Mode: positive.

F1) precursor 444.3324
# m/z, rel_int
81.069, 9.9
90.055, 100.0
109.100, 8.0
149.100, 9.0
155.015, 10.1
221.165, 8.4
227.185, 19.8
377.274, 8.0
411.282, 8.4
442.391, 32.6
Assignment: Best ion formula, uncertain: C24H46NO6+. This scan alone may not settle the call. Confidence 0.73. Observed at 555 s.

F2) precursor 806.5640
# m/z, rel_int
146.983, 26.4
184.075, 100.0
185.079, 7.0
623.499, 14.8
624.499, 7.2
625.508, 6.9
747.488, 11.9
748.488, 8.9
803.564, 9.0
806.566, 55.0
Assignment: C46H81NO8P+; most likely C46H80NO8P as [M+H]+. No structure assigned. This scan alone may not settle the call. Confidence 0.77. Observed at 720 s.

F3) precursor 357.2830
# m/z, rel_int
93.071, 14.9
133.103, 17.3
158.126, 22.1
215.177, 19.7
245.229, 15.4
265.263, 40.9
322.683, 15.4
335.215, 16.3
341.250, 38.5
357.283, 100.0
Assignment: Composition C24H37O2+; not identified further. This scan alone may not settle the call. Much of the strong signal is not assigned to this ion. Observed at 453 s.

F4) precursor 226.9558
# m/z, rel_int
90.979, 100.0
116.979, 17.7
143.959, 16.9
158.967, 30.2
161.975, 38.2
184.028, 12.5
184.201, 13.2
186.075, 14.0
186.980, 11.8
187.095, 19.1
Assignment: Likely inorganic or metal-containing ion. Confidence 0.80. Observed at 874 s.

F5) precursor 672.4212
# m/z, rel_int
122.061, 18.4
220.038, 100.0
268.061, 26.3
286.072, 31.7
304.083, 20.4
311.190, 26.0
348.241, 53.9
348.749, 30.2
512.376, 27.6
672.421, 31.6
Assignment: Tentative formulas, best first: C35H64NO7P2+, score 0.15. Observed at 537 s.

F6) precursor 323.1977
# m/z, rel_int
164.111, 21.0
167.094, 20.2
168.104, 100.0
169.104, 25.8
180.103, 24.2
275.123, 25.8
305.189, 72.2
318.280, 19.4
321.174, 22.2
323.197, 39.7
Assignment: Tentative formulas, best first: C17H27N2O4+, score 0.78. The first would be C17H26N2O4 as [M+H]+. Losses from the precursor: H2O to 305.189. Observed at 211 s.

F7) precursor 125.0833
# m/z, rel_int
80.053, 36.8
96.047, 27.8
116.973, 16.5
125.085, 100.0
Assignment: Best ion formula, uncertain: C5H9N4+. This scan alone may not settle the call. Observed at 683 s.

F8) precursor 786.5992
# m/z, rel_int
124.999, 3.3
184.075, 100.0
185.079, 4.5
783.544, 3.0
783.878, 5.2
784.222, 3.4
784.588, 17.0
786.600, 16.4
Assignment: Best ion formula, uncertain: C44H85NO8P+. This scan alone may not settle the call. Confidence 0.79. Observed at 753 s.

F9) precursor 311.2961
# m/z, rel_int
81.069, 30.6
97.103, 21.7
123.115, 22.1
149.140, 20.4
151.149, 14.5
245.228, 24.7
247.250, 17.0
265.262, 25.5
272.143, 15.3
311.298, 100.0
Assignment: Best ion formula, uncertain: C20H39O2+. Observed at 476 s.

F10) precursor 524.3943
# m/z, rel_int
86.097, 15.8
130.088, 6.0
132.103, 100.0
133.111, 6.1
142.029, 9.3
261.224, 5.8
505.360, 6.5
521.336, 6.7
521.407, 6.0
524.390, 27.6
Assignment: By mass alone: 86.097 C5H12N+. Observed at 413 s.

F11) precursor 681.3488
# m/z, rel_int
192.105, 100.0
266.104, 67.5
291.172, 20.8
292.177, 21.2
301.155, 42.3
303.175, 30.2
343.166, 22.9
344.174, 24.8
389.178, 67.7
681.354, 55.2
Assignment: Best ion formula, uncertain: C36H49N4O9+. Confidence 0.57. Observed at 279 s.

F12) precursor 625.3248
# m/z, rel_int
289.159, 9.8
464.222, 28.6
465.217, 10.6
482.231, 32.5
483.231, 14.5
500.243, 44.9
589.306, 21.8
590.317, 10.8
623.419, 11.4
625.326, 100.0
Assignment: Losses from the precursor: 2 H2O to 589.306. Observed at 327 s.

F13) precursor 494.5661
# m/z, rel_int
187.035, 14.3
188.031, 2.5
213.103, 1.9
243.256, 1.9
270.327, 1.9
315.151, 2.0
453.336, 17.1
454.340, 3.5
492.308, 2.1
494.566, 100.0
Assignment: No annotation. Observed at 773 s.

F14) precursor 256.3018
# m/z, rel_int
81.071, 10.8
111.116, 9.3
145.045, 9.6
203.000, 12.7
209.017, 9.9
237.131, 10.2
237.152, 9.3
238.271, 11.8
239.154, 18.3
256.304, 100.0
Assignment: No confident match or formula. Observed at 444 s.

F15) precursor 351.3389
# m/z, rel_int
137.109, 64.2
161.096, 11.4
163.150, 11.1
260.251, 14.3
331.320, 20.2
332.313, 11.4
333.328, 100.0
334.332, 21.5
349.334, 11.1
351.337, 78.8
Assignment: Best ion formula, uncertain: C22H43N2O+. Confidence 0.62. Observed at 478 s.

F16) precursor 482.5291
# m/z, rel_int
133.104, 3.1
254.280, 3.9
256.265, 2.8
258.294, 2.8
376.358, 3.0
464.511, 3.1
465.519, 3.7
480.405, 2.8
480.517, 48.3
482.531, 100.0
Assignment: Tentative formulas, best first: C32H68NO+, score 0.15. Observed at 704 s.

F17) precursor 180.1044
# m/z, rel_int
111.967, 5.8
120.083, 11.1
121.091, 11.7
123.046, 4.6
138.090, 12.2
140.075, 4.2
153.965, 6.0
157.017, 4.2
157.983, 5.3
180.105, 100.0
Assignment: Best ion formula, uncertain: C10H14NO2+. This scan alone may not settle the call. Observed at 200 s.

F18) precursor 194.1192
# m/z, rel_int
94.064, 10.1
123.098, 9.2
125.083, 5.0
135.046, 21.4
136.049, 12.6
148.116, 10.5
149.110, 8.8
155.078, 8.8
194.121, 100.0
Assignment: C11H16NO2+; most likely C11H15NO2 as [M+H]+. No structure assigned. Observed at 773 s.

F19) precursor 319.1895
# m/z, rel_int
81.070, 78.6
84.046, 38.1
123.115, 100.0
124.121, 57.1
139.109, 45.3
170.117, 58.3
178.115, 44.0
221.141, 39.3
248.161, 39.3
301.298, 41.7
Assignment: By mass alone: 84.046 C4H6NO+. Observed at 386 s.

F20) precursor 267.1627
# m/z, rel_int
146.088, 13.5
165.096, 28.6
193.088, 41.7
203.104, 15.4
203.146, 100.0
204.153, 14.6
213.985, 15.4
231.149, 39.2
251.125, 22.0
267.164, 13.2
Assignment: Composition C15H23O4+; not identified further. This scan alone may not settle the call. Observed at 272 s.

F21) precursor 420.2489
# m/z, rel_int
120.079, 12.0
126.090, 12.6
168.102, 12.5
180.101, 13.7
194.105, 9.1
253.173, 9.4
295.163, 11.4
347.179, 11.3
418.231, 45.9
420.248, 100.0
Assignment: Best ion formula, uncertain: C22H34N3O5+. This scan alone may not settle the call. Confidence 0.59. Observed at 213 s.
Ranked candidates for C22H33N3O5 [M+H]+: CN(Cc1ccccc1)C(=O)CC1OC(CNC(=O)NC2CCCCC2)C(O)C1O: 16%; CCCCC(CN(O)C=O)C(=O)NC(C(=O)c1ccc(NC(C)=O)cc1)C(C)(C)C: 5%; something else: 79%

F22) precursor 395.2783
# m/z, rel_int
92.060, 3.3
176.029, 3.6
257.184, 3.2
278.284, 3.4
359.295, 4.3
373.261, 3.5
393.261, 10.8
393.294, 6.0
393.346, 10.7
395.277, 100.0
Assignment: Unknown. Observed at 495 s.

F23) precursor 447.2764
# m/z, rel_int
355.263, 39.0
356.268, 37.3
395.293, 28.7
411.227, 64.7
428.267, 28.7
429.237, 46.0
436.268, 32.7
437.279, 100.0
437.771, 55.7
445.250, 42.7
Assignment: Composition C24H40NaO6+; not identified further. This ion alone may not settle the call. Observed at 316 s.

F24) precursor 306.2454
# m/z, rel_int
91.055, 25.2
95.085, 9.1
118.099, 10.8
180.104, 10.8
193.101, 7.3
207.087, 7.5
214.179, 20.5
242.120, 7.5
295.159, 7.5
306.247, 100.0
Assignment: Best ion formula, uncertain: C19H32NO2+. Observed at 239 s.

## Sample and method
Species: Mus musculus
Mass spectrometer: maXis
Preparation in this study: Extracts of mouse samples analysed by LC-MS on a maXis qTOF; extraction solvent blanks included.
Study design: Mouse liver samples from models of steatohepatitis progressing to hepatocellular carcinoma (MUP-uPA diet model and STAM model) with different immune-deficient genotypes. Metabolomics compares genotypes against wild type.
This injection: genotype: Cd8a knockout; model: MUP-uPA
Title: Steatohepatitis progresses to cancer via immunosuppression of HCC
